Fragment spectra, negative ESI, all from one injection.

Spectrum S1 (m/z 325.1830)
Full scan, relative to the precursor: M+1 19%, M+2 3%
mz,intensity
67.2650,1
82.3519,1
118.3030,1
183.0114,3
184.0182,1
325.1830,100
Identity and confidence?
[M-H]- of C18H30O3S; a weak lead is 4-dodecan-4-ylbenzenesulfonic acid, CCCCCCCCC(CCC)c1ccc(S(=O)(=O)O)cc1 or something close to it. Class: Benzene and substituted derivatives. Observed at 3.0 min. CE 30.
Possible structures for C18H30O3S [M-H]- (probability): 4-dodecan-2-ylbenzenesulfonic acid, CCCCCCCCCCC(C)c1ccc(S(=O)(=O)O)cc1 (18%) | 4-dodecan-3-ylbenzenesulfonic acid, CCCCCCCCCC(CC)c1ccc(S(=O)(=O)O)cc1 (12%) | 4-dodecan-4-ylbenzenesulfonic acid, CCCCCCCCC(CCC)c1ccc(S(=O)(=O)O)cc1 (5%) | 4-dodecan-5-ylbenzenesulfonic acid, CCCCCCCC(CCCC)c1ccc(S(=O)(=O)O)cc1 (3%) | none of these (62%)
Fragment ions: 325.1830 precursor | 184.0182 C8H8O3S-• | 183.0114 C8H7O3S-

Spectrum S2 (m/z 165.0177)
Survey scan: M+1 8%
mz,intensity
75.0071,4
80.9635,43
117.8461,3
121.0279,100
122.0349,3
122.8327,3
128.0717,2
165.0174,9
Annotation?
Likely formula C8H6O4 ([M-H]-, ion C8H5O4-). Observed at 3.0 min. CE 30.
Fragment ions: 165.0174 precursor | 121.0279 C7H5O2- loss of CO2

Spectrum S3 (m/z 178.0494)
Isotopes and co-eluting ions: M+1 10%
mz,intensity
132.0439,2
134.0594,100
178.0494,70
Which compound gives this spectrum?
Tentatively Hippuric acid, O=C(O)CNC(=O)c1ccccc1 (C9H9NO3, [M-H]-). Observed at 3.1 min. CE 30.
Possible structures for C9H9NO3 [M-H]- (probability): Hippuric acid, O=C(O)CNC(=O)c1ccccc1 (69%) | none of these (31%)
Fragment ions: 178.0494 precursor | 134.0594 C8H8NO- loss of CO2

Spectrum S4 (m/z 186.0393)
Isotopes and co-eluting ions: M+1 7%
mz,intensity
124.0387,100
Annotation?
Best ion formula, uncertain: C7H8NO5-. A better scan would help confirm this. Observed at 3.1 min. CE 30.
Fragment ions: 124.0387 C6H6NO2- loss of CH2O3

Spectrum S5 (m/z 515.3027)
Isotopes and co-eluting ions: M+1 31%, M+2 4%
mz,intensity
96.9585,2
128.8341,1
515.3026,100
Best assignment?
Likely formula C27H48O7S ([M-H]-, ion C27H47O7S-). Class: Steroids and steroid derivatives. A better scan would help confirm this. Observed at 3.0 min. CE 30.
Possible structures for C27H48O7S [M-H]- (probability): CC(CO)CCCC(C)C1CCC2C3C(O)CC4C(O)C(OS(=O)(=O)O)CCC4(C)C3CCC12C (10%) | CC(CCCC(C)C1CCC2C3C(O)CC4C(O)C(O)CCC4(C)C3CCC12C)COS(=O)(=O)O (6%) | CC(C)C(CCC(C)C1CC(O)C2C3CC(O)C4CC(O)CCC4(C)C3CCC12C)OS(=O)(=O)O (6%) | CC(CCCC(C)C1CCC2C1(C)CCC1C3(C)CCC(O)CC3CC(O)C12O)COS(=O)(=O)O (4%) | none of these (74%)
Fragment ions: 515.3026 precursor | 96.9585 HO4S-

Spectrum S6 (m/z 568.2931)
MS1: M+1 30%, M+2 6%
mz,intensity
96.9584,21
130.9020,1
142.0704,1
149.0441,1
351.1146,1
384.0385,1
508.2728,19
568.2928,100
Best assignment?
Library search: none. Formula: undetermined. Observed at 3.1 min. CE 30.

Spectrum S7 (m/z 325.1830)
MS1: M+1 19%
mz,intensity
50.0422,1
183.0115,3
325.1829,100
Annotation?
Likely formula C18H30O3S ([M-H]-, ion C18H29O3S-). Class: Benzene and substituted derivatives. A better scan would help confirm this. Observed at 2.9 min. CE 30.
Possible structures for C18H30O3S [M-H]- (probability): 4-dodecan-2-ylbenzenesulfonic acid, CCCCCCCCCCC(C)c1ccc(S(=O)(=O)O)cc1 (16%) | 4-dodecan-3-ylbenzenesulfonic acid, CCCCCCCCCC(CC)c1ccc(S(=O)(=O)O)cc1 (11%) | 4-dodecan-4-ylbenzenesulfonic acid, CCCCCCCCC(CCC)c1ccc(S(=O)(=O)O)cc1 (5%) | 4-dodecan-5-ylbenzenesulfonic acid, CCCCCCCC(CCCC)c1ccc(S(=O)(=O)O)cc1 (3%) | none of these (65%)
Fragment ions: 325.1829 precursor | 183.0115 C8H7O3S-

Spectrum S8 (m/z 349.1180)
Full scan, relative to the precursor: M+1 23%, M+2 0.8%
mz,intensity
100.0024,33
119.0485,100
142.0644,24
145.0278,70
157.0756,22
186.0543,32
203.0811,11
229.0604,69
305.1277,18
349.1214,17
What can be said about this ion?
Likely O=C(C=Cc1ccc(O)cc1)NC(Cc1c[nH]c2ccccc12)C(=O)O (C20H18N2O4, [M-H]-). Class: Carboxylic acids and derivatives. Observed at 3.0 min. CE 30.
Possible structures for C20H18N2O4 [M-H]- (probability): O=C(C=Cc1ccc(O)cc1)NC(Cc1c[nH]c2ccccc12)C(=O)O (75%) | none of these (25%)
Fragment ions: 305.1277 C19H17N2O2- loss of CO2 | 229.0604 C12H9N2O3- (piece *C(=O)NC(Cc1c[nH]c2ccccc12)C(=O)O) | 203.0811 C11H11N2O2- (piece *NC(Cc1c[nH]c2ccccc12)C(=O)O) | 186.0543 C11H8NO2- (piece *C(Cc1c[nH]c2ccccc12)C(=O)O) | 157.0756 C10H9N2- | 145.0278 C9H5O2- (piece *C(=O)C=Cc1ccc(O)cc1) | 142.0644 C10H8N- | 119.0485 C8H7O- (piece *C=Cc1ccc(O)cc1) | 100.0024 C3H2NO3-

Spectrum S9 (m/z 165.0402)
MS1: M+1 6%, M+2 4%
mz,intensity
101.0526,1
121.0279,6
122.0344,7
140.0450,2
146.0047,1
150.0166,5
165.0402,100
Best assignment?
Likely formula C6H6N4O2 ([M-H]-, ion C6H5N4O2-). Observed at 3.3 min. CE 30.
Possible structures for C6H6N4O2 [M-H]- (probability): 7-methylxanthine, Cn1cnc2nc(O)nc(O)c21 (27%) | 3-Methylxanthine, Cn1c(=O)[nH]c(=O)c2[nH]cnc21 (4%) | none of these (69%)
Fragment ions: 165.0402 precursor | 122.0344 C5H4N3O- loss of HNCO | 121.0279 C5H3N3O-•

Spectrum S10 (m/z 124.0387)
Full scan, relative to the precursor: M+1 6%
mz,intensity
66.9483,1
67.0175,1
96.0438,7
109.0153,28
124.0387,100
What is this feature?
Likely formula C6H7NO2 ([M-H]-, ion C6H6NO2-). Observed at 3.0 min. CE 30.
Fragment ions: 124.0387 precursor | 109.0153 C5H3NO2-• | 96.0438 C5H6NO- loss of CO | 67.0175 C4H3O- loss of C2H3NO

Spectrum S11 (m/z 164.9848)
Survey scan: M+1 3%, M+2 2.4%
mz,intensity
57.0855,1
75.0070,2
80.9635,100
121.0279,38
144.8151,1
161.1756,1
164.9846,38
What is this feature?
Likely formula C4H6O5S ([M-H]-, ion C4H5O5S-). Observed at 3.0 min. CE 30.
Fragment ions: 164.9846 precursor | 80.9635 HO3S- loss of C4H4O2

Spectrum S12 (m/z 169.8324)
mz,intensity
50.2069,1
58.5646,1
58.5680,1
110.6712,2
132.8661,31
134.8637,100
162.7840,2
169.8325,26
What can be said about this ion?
Reads as inorganic or metal-containing ion. A better scan would help confirm this. Observed at 3.3 min. CE 30.

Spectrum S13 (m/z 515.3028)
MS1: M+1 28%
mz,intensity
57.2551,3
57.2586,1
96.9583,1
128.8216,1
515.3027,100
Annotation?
Ion formula C27H47O7S-; adduct and structure open. A better scan would help confirm this. Observed at 3.0 min. CE 30.

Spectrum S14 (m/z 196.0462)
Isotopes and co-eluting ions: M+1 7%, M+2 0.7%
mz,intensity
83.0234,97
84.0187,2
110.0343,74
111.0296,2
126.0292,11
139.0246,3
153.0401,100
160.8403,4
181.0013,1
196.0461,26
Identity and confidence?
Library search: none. Formula candidates: C6H6N5O3- (92% of fragment height). If right, neutral C6H7N5O3, [M-H]-. Assuming C6H6N5O3-: main product ions: 153.0401 C5H5N4O2-, 126.0292 C4H4N3O2-, 110.0343 C4H4N3O-, 83.0234 C3H3N2O-. Precursor loses HNCO to 153.0401. Observed at 3.3 min. CE 30.

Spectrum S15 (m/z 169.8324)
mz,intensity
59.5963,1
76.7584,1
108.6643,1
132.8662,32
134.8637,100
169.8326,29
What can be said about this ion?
Reads as inorganic or metal-containing ion. A better scan would help confirm this. Observed at 3.0 min. CE 30.

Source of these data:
Source: Homo sapiens
Acquired on: Thermo Q Exactive Plus Orbitrap
Preparation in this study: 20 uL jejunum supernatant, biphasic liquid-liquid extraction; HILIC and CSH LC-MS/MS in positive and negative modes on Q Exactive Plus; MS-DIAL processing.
Time: time point 16
Method: HILIC, negative mode
Material: jejunum lumen supernatant
Run details: factor: Time point 16
Project: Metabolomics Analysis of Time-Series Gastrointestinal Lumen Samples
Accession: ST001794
